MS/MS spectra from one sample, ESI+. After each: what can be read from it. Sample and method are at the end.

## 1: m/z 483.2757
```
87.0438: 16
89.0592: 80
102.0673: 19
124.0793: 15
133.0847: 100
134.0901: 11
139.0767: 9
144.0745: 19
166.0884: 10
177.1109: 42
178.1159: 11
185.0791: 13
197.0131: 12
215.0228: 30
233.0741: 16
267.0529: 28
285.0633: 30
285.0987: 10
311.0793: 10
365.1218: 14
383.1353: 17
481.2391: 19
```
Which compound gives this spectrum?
Fragments with one fitting formula: 144.0745 C5H10N3O2+, 89.0592 C4H9O2+, 87.0438 C4H7O2+. No formula scored well. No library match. Eluted at 233 s.

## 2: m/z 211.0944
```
77.0386: 5 = C6H5+ phenyl
78.0442: 1
79.0547: 1
91.0539: 1
93.0704: 2
95.0482: 11 = C6H7O+
105.0329: 100 = C7H5O+ benzoyl
105.0674: 1
106.0364: 4
107.0822: 2
109.0629: 2
133.0985: 2
135.0798: 1
149.0587: 53 = C9H9O2+ (*CCOC(=O)c1ccccc1)
150.0603: 4
151.1117: 1
153.0908: 2
```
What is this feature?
[M+H]+ of C11H14O4, probably 2-(2-Hydroxyethoxy)ethyl benzoate, O=C(OCCOCCO)c1ccccc1. Class: Benzene and substituted derivatives. Eluted at 242 s.
Ranked candidates for C11H14O4 [M+H]+: 2-(2-Hydroxyethoxy)ethyl benzoate, O=C(OCCOCCO)c1ccccc1 74%; not listed 26%

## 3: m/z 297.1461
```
181.0631: 16 = C13H9O+
183.0812: 17 = C13H11O+
191.0836: 17 = C15H11+
194.0710: 23
195.0784: 26 = C14H11O+
197.0099: 16
197.0560: 15
199.0734: 59 = C13H11O2+ loss of C6H10O
211.0734: 100 = C14H11O2+ loss of C5H10O
215.0206: 24
219.0786: 49 = C16H11O+ loss of C3H10O2
223.0739: 86 = C15H11O2+ loss of C4H10O
224.0778: 19
225.0884: 20 = C15H13O2+ loss of C4H8O
233.0938: 20 = C17H13O+ loss of C2H8O2
237.0889: 93 = C16H13O2+ loss of C3H8O
238.0945: 26
250.0963: 16
251.1034: 19 = C17H15O2+ loss of C2H6O
261.1261: 16 = C19H17O+ loss of 2 H2O
279.1363: 41 = C19H19O2+ loss of H2O
297.1466: 20 = C19H21O3+ (precursor)
```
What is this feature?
Likely formula C19H20O3 ([M+H]+, ion C19H21O3+). Eluted at 225 s.

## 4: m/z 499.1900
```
125.0584: 3
151.0378: 50
152.0408: 6
153.0517: 7 = C6H10NaO3+
154.0611: 3
169.0481: 7
185.0795: 15
215.0197: 2 = C8H7O7+
233.0777: 4
249.0791: 2
267.0523: 2
267.0861: 6
268.0543: 2
279.1355: 2
285.0634: 6
289.1389: 13 = C15H22NaO4+
290.1434: 2
295.0790: 6
305.0268: 3
313.0883: 2
371.1129: 3
499.1898: 100 = C25H32NaO9+ (precursor)
```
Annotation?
Tentative composition C25H32NaO9+. Another ion of the same compound would help confirm this. Eluted at 226 s.

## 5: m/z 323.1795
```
81.0688: 5
123.0788: 6
133.0999: 4
135.0776: 5 = C7H12NaO+
137.0592: 4 = C8H9O2+
149.0617: 4
175.1106: 4
215.0172: 7
249.1428: 24 = C13H22NaO3+ loss of C3H6O2
283.0856: 4
299.0551: 5
305.1656: 6
306.2044: 5
321.1662: 8
323.1791: 100 = C16H28NaO5+ (precursor)
```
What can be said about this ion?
Likely formula C16H28O5 ([M+Na]+, ion C16H28NaO5+). A better scan would help confirm this. Eluted at 249 s.

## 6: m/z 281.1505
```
105.0336: 4 = C7H5O+
107.0476: 11 = C7H7O+
152.1315: 6
155.0843: 5 = C12H11+
165.0677: 11 = C13H9+
181.0636: 6 = C13H9O+
183.0789: 11 = C13H11O+ loss of C6H10O
193.0634: 7 = C14H9O+ loss of C5H12O
197.0580: 29 = C13H9O2+ loss of C6H12
198.0618: 5
199.0736: 12 = C13H11O2+ loss of C6H10
207.0797: 11 = C15H11O+ loss of C4H10O
211.0733: 100 = C14H11O2+ loss of C5H10
212.0768: 15
213.0858: 8
215.0189: 5
221.0960: 4 = C16H13O+ loss of C3H8O
225.0877: 17 = C15H13O2+ loss of C4H8
226.0929: 4
263.2091: 39
264.2103: 7
281.1476: 7
```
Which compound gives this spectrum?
Likely formula C19H20O2 ([M+H]+, ion C19H21O2+). Eluted at 247 s.

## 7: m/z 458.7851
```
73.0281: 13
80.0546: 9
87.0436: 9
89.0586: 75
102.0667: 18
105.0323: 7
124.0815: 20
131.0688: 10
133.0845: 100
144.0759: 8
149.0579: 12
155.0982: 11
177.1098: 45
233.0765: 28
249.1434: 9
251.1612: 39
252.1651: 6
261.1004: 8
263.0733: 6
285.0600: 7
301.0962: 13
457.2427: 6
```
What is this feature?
Fragments with one fitting formula: 89.0586 C4H9O2+, 87.0436 C4H7O2+, 73.0281 C3H5O2+. No formula scored well. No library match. Eluted at 229 s.

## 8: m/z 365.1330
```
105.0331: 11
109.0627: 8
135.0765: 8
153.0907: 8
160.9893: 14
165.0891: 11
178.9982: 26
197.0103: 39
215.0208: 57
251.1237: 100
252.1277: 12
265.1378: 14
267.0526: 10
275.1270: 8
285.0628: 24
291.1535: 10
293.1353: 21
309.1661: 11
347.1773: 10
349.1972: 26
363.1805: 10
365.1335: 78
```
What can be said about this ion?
Tentative composition C20H22NaO5+. A better scan would help confirm this. Eluted at 230 s.

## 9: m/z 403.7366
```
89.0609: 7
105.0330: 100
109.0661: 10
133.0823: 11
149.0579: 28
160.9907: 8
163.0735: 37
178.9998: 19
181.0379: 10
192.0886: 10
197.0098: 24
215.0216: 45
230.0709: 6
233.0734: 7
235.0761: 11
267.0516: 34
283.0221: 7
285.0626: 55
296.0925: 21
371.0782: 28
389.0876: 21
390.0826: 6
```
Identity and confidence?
Fragments with one fitting formula: 109.0661 C7H9O+, 89.0609 C4H9O2+. No formula scored well. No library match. Eluted at 222 s.

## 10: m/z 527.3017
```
73.0292: 7 = C3H5O2+
80.0561: 7
87.0438: 6 = C4H7O2+
89.0600: 78 = C4H9O2+
102.0671: 16
105.0364: 6
124.0782: 13
133.0851: 100 = C6H13O3+
144.0754: 23
155.0980: 9
166.0895: 8
177.1095: 40 = C8H17O4+
178.1133: 4
181.0490: 6 = C9H9O4+
215.0206: 5
221.1364: 8 = C10H21O5+
233.0718: 4
267.1566: 4 = C15H23O4+
285.0568: 5
305.1296: 10
319.1496: 7
525.2994: 5
```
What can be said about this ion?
Tentative composition C24H47O12+. A better scan would help confirm this. Eluted at 237 s.

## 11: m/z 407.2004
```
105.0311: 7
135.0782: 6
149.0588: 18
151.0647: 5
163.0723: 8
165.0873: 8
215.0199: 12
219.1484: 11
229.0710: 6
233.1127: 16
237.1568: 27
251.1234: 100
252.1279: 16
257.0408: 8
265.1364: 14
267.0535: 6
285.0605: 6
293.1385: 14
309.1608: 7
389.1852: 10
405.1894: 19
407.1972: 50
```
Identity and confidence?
Ranked ion formulas (unconfirmed): C21H31N2O4S+, score 0.11. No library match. Eluted at 251 s.

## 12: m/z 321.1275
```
105.0330: 6 = C7H5O+
105.0684: 7
107.0836: 6
119.0797: 6
121.1001: 7
135.1136: 7
137.0957: 7 = C9H13O+
145.0986: 5
159.0782: 7 = C9H12NaO+
161.0950: 6
226.0876: 5
245.1069: 8
305.1731: 11
319.1430: 10
321.1269: 100 = C15H22NaO6+ (precursor)
```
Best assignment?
Likely formula C15H22O6 ([M+Na]+, ion C15H22NaO6+). A better scan would help confirm this. Eluted at 244 s.
Ranked candidates for C15H22O6 [M+Na]+: 2-[2-[2-(2-hydroxyethoxy)ethoxy]ethoxy]ethyl benzoate, O=C(OCCOCCOCCOCCO)c1ccccc1 37%; not listed 63%

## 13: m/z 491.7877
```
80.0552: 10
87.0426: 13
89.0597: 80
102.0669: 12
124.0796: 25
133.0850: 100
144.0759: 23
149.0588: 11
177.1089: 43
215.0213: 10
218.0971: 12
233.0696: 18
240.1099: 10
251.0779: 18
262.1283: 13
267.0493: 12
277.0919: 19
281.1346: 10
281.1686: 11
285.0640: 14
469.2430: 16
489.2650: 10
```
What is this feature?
Fragments with one fitting formula: 89.0597 C4H9O2+, 87.0426 C4H7O2+. No formula scored well. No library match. Eluted at 233 s.

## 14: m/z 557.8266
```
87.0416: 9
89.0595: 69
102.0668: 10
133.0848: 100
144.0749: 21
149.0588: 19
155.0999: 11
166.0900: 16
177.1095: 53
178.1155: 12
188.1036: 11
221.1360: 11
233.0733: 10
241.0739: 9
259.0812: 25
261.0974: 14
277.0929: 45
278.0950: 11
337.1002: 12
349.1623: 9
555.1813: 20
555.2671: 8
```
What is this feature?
Fragments with one fitting formula: 89.0595 C4H9O2+. No formula scored well. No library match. Eluted at 241 s.

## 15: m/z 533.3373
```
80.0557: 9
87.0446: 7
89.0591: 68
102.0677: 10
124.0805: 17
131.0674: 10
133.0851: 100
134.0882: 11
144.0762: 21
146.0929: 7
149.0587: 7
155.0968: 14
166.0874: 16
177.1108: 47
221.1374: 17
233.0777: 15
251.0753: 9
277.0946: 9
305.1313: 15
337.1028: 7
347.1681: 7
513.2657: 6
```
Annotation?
Fragments with one fitting formula: 89.0591 C4H9O2+, 87.0446 C4H7O2+. No formula scored well. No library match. Eluted at 238 s.

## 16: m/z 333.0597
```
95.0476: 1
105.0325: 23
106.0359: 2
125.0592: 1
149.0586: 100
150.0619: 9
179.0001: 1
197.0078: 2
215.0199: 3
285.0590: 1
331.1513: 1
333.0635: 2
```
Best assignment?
[M+Na]+ of C12H14N4O4S, probably Sulfadimethoxine, COc1cc(NS(=O)(=O)c2ccc(N)cc2)nc(OC)n1. Another ion of the same compound would help confirm this. Eluted at 234 s.

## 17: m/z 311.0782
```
92.0489: 22 = C6H6N+ (*c1ccc(N)cc1)
93.0539: 2
105.0328: 2
108.0434: 38 = C6H6NO+
109.0470: 3
110.0587: 4
120.0543: 2
125.0574: 3
127.0490: 4
141.0519: 4
149.0590: 3
154.0596: 11 = C6H8N3O2+ (*Nc1cc(OC)nc(OC)n1)
155.0673: 8
156.0100: 38 = C6H6NO2S+ (*S(=O)(=O)c1ccc(N)cc1)
156.0755: 100 = C6H10N3O2+ (*Nc1cc(OC)nc(OC)n1)
157.0133: 2
157.0782: 6
173.0567: 8 = C6H9N2O4+
218.0214: 7
230.0779: 4
245.1006: 11 = C12H13N4O2+ loss of H2O2S
311.0782: 16 = C12H15N4O4S+ (precursor)
```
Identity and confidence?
[M+H]+ of C12H14N4O4S, probably Sulfadimethoxine, COc1cc(NS(=O)(=O)c2ccc(N)cc2)nc(OC)n1. Class: Benzene and substituted derivatives. Eluted at 234 s.
Ranked candidates for C12H14N4O4S [M+H]+: Sulfadimethoxine, COc1cc(NS(=O)(=O)c2ccc(N)cc2)nc(OC)n1 79%; sulphamoprine, COc1cc(OC)nc(NS(=O)(=O)c2ccc(N)cc2)n1 9%; Sulfadoxine, COc1ncnc(NS(=O)(=O)c2ccc(N)cc2)c1OC 5%; not listed 7%

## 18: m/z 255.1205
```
91.0552: 6 = C7H7+
95.0468: 9
105.0325: 99 = C7H5O+ benzoyl
105.0694: 5 = C8H9+
109.0999: 6 = C8H13+
121.0284: 17 = C7H5O2+ (*OC(=O)c1ccccc1)
149.0583: 100 = C9H9O2+ (*CCOC(=O)c1ccccc1)
150.0640: 9
151.0706: 11
169.0856: 11 = C9H13O3+ loss of C4H6O2
197.0107: 13
215.0206: 7
```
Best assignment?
[M+H]+ of C13H18O5, probably 2-[2-(2-hydroxyethoxy)ethoxy]ethyl benzoate, O=C(OCCOCCOCCO)c1ccccc1. Class: Benzene and substituted derivatives. Eluted at 236 s.
Ranked candidates for C13H18O5 [M+H]+: 2-[2-(2-hydroxyethoxy)ethoxy]ethyl benzoate, O=C(OCCOCCOCCO)c1ccccc1 77%; not listed 23%

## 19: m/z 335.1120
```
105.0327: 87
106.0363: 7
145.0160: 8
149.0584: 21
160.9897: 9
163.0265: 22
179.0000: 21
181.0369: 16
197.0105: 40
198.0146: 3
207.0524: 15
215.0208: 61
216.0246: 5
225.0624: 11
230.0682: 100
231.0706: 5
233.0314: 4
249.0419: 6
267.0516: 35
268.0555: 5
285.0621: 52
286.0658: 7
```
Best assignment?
Reads as metal adduct ion. Eluted at 223 s.

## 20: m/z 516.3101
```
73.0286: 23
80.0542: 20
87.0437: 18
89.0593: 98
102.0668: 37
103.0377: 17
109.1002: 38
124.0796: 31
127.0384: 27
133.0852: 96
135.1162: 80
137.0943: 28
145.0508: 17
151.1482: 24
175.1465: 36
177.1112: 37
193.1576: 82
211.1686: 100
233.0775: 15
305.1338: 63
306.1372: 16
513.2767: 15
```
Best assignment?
Fragments with one fitting formula: 151.1482 C11H19+, 103.0377 C4H7O3+, 89.0593 C4H9O2+, 87.0437 C4H7O2+, 73.0286 C3H5O2+. No formula scored well. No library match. Eluted at 237 s.

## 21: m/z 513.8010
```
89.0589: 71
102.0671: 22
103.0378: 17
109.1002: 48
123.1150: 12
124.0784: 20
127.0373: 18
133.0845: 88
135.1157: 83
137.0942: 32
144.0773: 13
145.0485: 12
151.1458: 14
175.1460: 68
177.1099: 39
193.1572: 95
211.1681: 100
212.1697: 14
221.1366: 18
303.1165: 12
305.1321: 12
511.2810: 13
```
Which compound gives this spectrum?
Fragments with one fitting formula: 103.0378 C4H7O3+, 89.0589 C4H9O2+. No formula scored well. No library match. Eluted at 236 s.

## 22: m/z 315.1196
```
92.0481: 3
95.0483: 2
105.0330: 36 = C7H5O+ benzoyl
106.0364: 2
108.0437: 7
109.0465: 1
149.0584: 100 = C9H9O2+ (*CCOC(=O)c1ccccc1)
150.0615: 9
156.0115: 1
156.0752: 17
157.0118: 1
157.0798: 5
158.0063: 5
158.0809: 3
173.0544: 1
209.0669: 2
220.0173: 1
245.1011: 2
313.0779: 3
```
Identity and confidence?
[M+H]+ of C18H18O5, probably Diethylene glycol dibenzoate, O=C(OCCOCCOC(=O)c1ccccc1)c1ccccc1. A better scan would help confirm this. Eluted at 231 s.
Ranked candidates for C18H18O5 [M+H]+: Diethylene glycol dibenzoate, O=C(OCCOCCOC(=O)c1ccccc1)c1ccccc1 80%; not listed 20%

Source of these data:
Organism: Homo sapiens
Mass spectrometer: maXis
Preparation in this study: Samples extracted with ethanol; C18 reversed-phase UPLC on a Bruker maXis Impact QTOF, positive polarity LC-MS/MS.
Material: oral cavity swab
Method: C18 RP-UPLC maXis Impact positive mode
Clinical group: healthy late preterm infant
